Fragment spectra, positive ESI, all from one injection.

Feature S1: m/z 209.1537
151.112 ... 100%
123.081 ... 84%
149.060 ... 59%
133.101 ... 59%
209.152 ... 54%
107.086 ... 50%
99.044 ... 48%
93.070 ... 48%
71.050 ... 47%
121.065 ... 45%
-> C13H21O2+; most likely C13H20O2 as [M+H]+. No structure assigned. Observed at 4.4 min.
Peak assignments: 71.050 = C4H7O+ loss of C9H14O; 93.070 = C7H9+ loss of C6H12O2; 99.044 = C5H7O2+ loss of C8H14; 107.086 = C8H11+ loss of C5H10O2; 121.065 = C8H9O+ loss of C5H12O; 123.081 = C8H11O+ loss of C5H10O; 133.101 = C10H13+ loss of C3H8O2; 151.112 = C10H15O+ loss of C3H6O; 209.152 = C13H21O2+ (precursor)
Candidates for C13H20O2 [M+H]+, with the chance of each: 0.05 CC(=O)C=CC12OC1(C)CCCC2(C)C; 0.05 3,5,5-trimethyl-4-(3-oxobutyl)cyclohex-2-en-1-one, CC(=O)CCC1C(C)=CC(=O)CC1(C)C; 0.90 none of these

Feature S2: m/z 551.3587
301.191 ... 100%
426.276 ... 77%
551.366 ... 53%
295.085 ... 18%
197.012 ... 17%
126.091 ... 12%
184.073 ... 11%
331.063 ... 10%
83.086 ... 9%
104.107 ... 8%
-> Low-mass fragments fit 126.091 C7H12NO+, 104.107 C5H14NO+, 83.086 C6H11+. No formula scored well. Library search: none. Observed at 4.3 min.

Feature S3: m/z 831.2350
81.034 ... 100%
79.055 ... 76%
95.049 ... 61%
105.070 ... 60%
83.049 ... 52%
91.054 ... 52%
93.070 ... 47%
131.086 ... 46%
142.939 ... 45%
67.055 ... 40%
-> Low-mass fragments fit 131.086 C10H11+, 105.070 C8H9+, 95.049 C6H7O+, 93.070 C7H9+, 91.054 C7H7+, 83.049 C5H7O+, 81.034 C5H5O+, 79.055 C6H7+, 67.055 C5H7+. No formula scored well. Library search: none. Observed at 4.4 min.

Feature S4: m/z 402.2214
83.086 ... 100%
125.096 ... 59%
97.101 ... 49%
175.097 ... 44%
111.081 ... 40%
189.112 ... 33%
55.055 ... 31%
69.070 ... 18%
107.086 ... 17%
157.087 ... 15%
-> Low-mass fragments fit 157.087 C8H13O3+, 125.096 C8H13O+, 111.081 C7H11O+, 107.086 C8H11+, 97.101 C7H13+, 83.086 C6H11+, 69.070 C5H9+, 55.055 C4H7+. No formula scored well. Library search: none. Observed at 4.3 min.

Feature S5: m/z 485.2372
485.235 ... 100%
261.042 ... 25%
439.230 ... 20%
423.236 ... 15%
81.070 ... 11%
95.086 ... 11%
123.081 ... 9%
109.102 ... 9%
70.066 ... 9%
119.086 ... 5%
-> Low-mass fragments fit 123.081 C8H11O+, 119.086 C9H11+, 109.102 C8H13+, 95.086 C7H11+, 81.070 C6H9+, 70.066 C4H8N+. No formula scored well. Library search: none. Observed at 4.4 min.

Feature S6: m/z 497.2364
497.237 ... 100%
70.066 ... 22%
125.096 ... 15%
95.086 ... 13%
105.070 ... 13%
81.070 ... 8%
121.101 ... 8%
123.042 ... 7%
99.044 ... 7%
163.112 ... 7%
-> Low-mass fragments fit 125.096 C8H13O+, 121.101 C9H13+, 105.070 C8H9+, 99.044 C5H7O2+, 95.086 C7H11+, 81.070 C6H9+, 70.066 C4H8N+. No formula scored well. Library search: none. Observed at 4.4 min.

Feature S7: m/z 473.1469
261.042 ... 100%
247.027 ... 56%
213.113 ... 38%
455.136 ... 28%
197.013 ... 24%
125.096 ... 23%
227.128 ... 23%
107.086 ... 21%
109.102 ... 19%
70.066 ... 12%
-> Losses from the precursor: H2O to 455.136. Low-mass fragments fit 125.096 C8H13O+, 109.102 C8H13+, 107.086 C8H11+, 70.066 C4H8N+. Candidate ion formulas, none certain: C20H26N4NaO6S+ (100% of fragment height). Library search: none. Observed at 4.4 min.

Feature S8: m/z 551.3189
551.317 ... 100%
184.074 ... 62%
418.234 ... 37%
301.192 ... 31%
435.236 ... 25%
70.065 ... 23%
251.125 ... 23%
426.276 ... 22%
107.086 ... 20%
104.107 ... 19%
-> Low-mass fragments fit 107.086 C8H11+, 104.107 C5H14NO+, 70.065 C4H8N+. No formula scored well. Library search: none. Observed at 4.4 min.

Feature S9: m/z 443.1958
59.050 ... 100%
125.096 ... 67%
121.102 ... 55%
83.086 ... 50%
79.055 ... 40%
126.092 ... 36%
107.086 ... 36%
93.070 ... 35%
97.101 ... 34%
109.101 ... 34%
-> Low-mass fragments fit 126.092 C7H12NO+, 125.096 C8H13O+, 121.102 C9H13+, 109.101 C8H13+, 107.086 C8H11+, 97.101 C7H13+, 93.070 C7H9+, 83.086 C6H11+, 79.055 C6H7+, 59.050 C3H7O+. Candidate ion formulas, none certain: C19H31N4O6S+ (100% of fragment height). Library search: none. Observed at 4.4 min.

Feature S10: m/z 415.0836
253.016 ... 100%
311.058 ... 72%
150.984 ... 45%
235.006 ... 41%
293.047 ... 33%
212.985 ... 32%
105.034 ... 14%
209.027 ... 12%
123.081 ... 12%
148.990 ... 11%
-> Reads as iron adduct ion (FeC17H26NO5Cl+). Observed at 4.3 min.

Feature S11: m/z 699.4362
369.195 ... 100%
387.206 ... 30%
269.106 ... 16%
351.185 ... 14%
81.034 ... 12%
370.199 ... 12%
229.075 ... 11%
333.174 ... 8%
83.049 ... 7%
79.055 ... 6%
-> Low-mass fragments fit 83.049 C5H7O+, 81.034 C5H5O+, 79.055 C6H7+. No formula scored well. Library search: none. Observed at 4.4 min.

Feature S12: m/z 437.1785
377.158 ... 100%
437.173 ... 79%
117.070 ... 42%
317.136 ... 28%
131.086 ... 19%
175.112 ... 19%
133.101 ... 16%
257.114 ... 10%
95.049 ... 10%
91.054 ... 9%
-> Losses from the precursor: C2H4O2 to 377.158, C6H12O6 to 257.114. Low-mass fragments fit 133.101 C10H13+, 131.086 C10H11+, 117.070 C9H9+, 95.049 C6H7O+, 91.054 C7H7+. Candidate ion formulas, none certain: C20H30NaO9+ (93% of fragment height). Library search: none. Observed at 4.4 min.

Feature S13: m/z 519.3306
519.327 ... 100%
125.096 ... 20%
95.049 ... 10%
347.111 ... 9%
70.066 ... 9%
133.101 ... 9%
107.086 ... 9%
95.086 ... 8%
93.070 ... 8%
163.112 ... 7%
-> Low-mass fragments fit 163.112 C11H15O+, 133.101 C10H13+, 125.096 C8H13O+, 107.086 C8H11+, 95.086 C7H11+, 95.049 C6H7O+, 93.070 C7H9+, 70.066 C4H8N+. No formula scored well. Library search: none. Observed at 4.4 min.

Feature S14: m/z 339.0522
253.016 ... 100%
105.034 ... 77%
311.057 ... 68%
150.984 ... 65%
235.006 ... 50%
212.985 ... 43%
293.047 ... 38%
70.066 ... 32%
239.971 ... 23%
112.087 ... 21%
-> Reads as iron adduct ion (FeC14H19O6+). Observed at 4.3 min.

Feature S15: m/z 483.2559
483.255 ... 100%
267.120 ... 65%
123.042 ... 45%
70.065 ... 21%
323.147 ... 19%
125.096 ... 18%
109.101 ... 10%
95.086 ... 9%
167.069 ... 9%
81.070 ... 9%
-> Low-mass fragments fit 109.101 C8H13+, 95.086 C7H11+, 81.070 C6H9+, 70.065 C4H8N+. No formula scored well. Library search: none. Observed at 4.4 min.

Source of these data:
Organism or sample type: Homo sapiens
MS platform: Q Exactive
Preparation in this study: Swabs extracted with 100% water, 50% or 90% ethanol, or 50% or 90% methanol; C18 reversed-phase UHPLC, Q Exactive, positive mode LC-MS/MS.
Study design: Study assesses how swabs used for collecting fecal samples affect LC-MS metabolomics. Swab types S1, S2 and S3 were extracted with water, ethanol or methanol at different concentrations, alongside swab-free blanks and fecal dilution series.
Extract: 50% methanol
Method: C18 RP-UHPLC Q Exactive positive
Material: feces
Swab type: S3
Project: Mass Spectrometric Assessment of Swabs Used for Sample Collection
